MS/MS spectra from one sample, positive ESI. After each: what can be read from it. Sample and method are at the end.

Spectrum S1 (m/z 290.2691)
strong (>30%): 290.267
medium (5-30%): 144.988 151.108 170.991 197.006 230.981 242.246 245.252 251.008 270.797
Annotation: Best ion formula, uncertain: C16H36NO3+. This scan alone may not settle the call. RT 5.8 min.

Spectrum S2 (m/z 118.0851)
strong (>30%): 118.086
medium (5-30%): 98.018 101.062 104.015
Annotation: Best ion formula, uncertain: C5H12NO2+. This scan alone may not settle the call. RT 5.3 min.

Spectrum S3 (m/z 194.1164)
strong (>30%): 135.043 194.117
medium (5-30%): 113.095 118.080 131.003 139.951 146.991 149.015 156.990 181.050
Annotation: The ion is C11H16NO2+. This scan alone may not settle the call. RT 7.5 min.

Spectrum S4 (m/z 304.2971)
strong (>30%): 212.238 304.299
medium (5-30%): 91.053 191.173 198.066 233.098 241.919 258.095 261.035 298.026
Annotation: [M]+ of C21H38N; a weak lead is Benzododecinium, CCCCCCCCCCCC[N+](C)(C)Cc1ccccc1 or something close to it. RT 7.3 min.

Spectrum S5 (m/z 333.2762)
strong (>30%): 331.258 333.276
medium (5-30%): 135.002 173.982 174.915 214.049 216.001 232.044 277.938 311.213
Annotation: The ion is C20H38NaO2+. Another ion of the same compound would help confirm this. RT 4.9 min.

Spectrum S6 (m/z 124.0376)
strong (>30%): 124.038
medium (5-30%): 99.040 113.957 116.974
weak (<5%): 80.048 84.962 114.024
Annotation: Likely inorganic or metal-containing ion. This scan alone may not settle the call. (p = 0.74). RT 4.9 min.

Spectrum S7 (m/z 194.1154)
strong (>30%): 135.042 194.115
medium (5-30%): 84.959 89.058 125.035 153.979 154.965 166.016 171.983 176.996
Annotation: Neutral losses: C3H9N to 135.042. Low-mass fragments fit 89.058 C4H9O2+. RT 5.3 min.

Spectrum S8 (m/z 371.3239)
strong (>30%): 268.262 [C17H34NO+]
medium (5-30%): 87.057 126.031 182.989 185.996 250.994 269.267 286.920 330.262 344.067
Annotation: The ion is C21H43N2O3+. This scan alone may not settle the call. (p = 0.93). RT 6.6 min.

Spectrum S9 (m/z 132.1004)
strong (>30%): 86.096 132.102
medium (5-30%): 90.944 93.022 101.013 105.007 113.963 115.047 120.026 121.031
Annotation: The ion is C6H14NO2+. This scan alone may not settle the call. RT 4.9 min.

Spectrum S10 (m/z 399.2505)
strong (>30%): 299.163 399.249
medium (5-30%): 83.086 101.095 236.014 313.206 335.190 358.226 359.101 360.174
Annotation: [M+H]+ of C18H39O7P; best candidate, uncertain: Tri(butoxyethyl)phosphate, CCCCOCCOP(=O)(OCCOCCCC)OCCOCCCC. RT 7.9 min.

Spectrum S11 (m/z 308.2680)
strong (>30%): 240.231 [C15H30NO+] 308.267 [C18H34N3O+ precursor]
medium (5-30%): 109.075 [C6H9N2+] 241.233 265.243
weak (<5%): 84.085 126.101 190.022 274.088 284.192
Annotation: Best ion formula, uncertain: C18H34N3O+. (p = 0.70). RT 7.7 min.
Candidates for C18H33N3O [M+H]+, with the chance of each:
- 38% N-(3-imidazol-1-ylpropyl)dodecanamide, CCCCCCCCCCCC(=O)NCCCn1ccnc1
- 62% not listed

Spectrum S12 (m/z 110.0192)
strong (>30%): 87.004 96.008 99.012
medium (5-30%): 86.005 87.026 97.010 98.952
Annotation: Probably not a sample metabolite as such: magnesium adduct ion, MgC2H7O2Na+. (p = 0.81). RT 4.9 min.

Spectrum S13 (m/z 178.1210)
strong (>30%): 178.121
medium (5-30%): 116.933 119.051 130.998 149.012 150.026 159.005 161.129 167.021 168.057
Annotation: Best ion formula, uncertain: C11H16NO+. This scan alone may not settle the call. RT 5.6 min.

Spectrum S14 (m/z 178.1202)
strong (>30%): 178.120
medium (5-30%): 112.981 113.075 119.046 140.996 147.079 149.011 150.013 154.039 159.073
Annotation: Neutral losses: CH5N to 147.079, C3H9N to 119.046. RT 5.0 min.

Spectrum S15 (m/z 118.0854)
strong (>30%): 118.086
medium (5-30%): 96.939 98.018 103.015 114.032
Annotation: Best ion formula, uncertain: C5H12NO2+. RT 7.3 min.

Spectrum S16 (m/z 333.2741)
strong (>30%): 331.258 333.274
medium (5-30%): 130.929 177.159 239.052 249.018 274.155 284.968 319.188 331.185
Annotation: Best ion formula, uncertain: C20H38NaO2+. Another ion of the same compound would help confirm this. RT 5.4 min.

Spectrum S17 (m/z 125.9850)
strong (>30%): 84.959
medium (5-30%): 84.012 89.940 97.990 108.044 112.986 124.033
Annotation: Likely inorganic or metal-containing ion. This scan alone may not settle the call. (p = 0.74). RT 5.0 min.

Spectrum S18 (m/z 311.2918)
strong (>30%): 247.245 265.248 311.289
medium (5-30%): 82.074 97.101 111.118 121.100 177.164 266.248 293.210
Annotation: Neutral losses: C2H6O to 265.248. Low-mass fragments fit 111.118 C8H15+, 97.101 C7H13+. RT 5.9 min.

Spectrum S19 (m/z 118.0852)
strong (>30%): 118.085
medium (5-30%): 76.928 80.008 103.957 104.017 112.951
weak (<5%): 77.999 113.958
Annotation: Best ion formula, uncertain: C5H12NO2+. This scan alone may not settle the call. RT 7.8 min.

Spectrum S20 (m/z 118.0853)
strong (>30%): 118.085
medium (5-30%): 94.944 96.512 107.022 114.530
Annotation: Best ion formula, uncertain: C5H12NO2+. This scan alone may not settle the call. RT 5.8 min.

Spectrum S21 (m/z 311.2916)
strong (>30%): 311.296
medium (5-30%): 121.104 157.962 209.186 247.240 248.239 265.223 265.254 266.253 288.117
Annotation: Best ion formula, uncertain: C20H39O2+. This scan alone may not settle the call. RT 5.3 min.

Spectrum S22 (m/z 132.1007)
strong (>30%): 86.095 [C5H12N+] 132.102 [C6H14NO2+ precursor]
medium (5-30%): 90.948 112.031 121.030
weak (<5%): 90.903
Annotation: Ion C6H14NO2+, likely [M+H]+ of C6H13NO2; structure open. (p = 0.73). RT 6.6 min.
Candidates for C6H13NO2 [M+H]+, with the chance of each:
- 30% Isoleucine, CCC(C)C(N)C(=O)O
- 3% Leucine, CC(C)CC(N)C(=O)O
- 67% not listed

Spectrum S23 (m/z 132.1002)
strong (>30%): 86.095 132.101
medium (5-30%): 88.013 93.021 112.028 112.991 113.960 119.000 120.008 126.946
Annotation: Neutral losses: CH2O2 to 86.095. Low-mass fragments fit 86.095 C5H12N+. RT 7.7 min.

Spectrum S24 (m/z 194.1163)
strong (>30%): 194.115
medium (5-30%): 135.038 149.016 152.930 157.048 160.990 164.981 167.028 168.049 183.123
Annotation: Best ion formula, uncertain: C11H16NO2+. This scan alone may not settle the call. Some main peaks are unassigned, so the spectrum may be mixed. RT 4.7 min.

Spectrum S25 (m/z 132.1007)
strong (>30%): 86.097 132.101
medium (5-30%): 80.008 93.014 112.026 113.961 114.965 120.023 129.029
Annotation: The ion is C6H14NO2+. This scan alone may not settle the call. RT 5.5 min.

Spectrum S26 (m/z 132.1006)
strong (>30%): 86.096 [C5H12N+] 132.101 [C6H14NO2+ precursor]
medium (5-30%): 75.010 87.098 97.026 98.004 108.915 113.964
Annotation: Ion C6H14NO2+, likely [M+H]+ of C6H13NO2; structure open. Likely class: Carboxylic acids and derivatives. This scan alone may not settle the call. (p = 0.86). RT 6.1 min.
Candidates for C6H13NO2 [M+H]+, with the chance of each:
- 23% Leucine, CC(C)CC(N)C(=O)O
- 77% not listed

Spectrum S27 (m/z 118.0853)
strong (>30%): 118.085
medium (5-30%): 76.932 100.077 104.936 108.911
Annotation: Best ion formula, uncertain: C5H12NO2+. RT 6.7 min.

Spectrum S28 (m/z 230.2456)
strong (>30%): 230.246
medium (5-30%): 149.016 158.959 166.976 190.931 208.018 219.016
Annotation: Best ion formula, uncertain: C14H32NO+. This scan alone may not settle the call. RT 5.7 min.

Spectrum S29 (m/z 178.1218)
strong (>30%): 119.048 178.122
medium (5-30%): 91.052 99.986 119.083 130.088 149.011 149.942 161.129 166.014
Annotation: The ion is C11H16NO+. This scan alone may not settle the call. RT 6.6 min.

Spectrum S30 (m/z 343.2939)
strong (>30%): 240.230 [C15H30NO+]
medium (5-30%): 241.234 343.294 [C19H39N2O3+ precursor]
weak (<5%): 163.077 209.032 238.294 256.127 261.211 284.812 339.215
Annotation: The ion is C19H39N2O3+. This scan alone may not settle the call. (p = 0.97). RT 5.6 min.

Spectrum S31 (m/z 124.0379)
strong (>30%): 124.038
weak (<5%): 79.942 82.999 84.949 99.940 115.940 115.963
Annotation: Best ion formula, uncertain: C6H6NO2+. This scan alone may not settle the call. RT 7.7 min.

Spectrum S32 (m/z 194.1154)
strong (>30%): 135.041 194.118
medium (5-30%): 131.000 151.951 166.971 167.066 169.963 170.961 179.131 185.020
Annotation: The ion is C11H16NO2+. This scan alone may not settle the call. Some main peaks are unassigned, so the spectrum may be mixed. RT 6.4 min.

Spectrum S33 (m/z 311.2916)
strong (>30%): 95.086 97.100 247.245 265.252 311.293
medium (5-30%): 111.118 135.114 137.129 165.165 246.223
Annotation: Probably FA 18:1 ethyl ester, C20H38O2, as [M+H]+. RT 4.8 min.

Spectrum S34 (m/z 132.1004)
strong (>30%): 86.096 [C5H12N+] 132.100 [C6H14NO2+ precursor]
medium (5-30%): 98.984 106.019 110.029 111.019 112.026 115.964 118.033 129.028
Annotation: Ion C6H14NO2+, likely [M+H]+ of C6H13NO2; structure open. Likely class: Carboxylic acids and derivatives. This scan alone may not settle the call. (p = 0.90). RT 7.2 min.
Candidates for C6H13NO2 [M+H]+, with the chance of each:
- 47% Leucine, CC(C)CC(N)C(=O)O
- 6% Isoleucine, CCC(C)C(N)C(=O)O
- 47% not listed

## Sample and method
Instrument: maXis
Run type: blank
Data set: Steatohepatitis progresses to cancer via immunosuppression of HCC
Tags: HCC, NAFLD, NASH
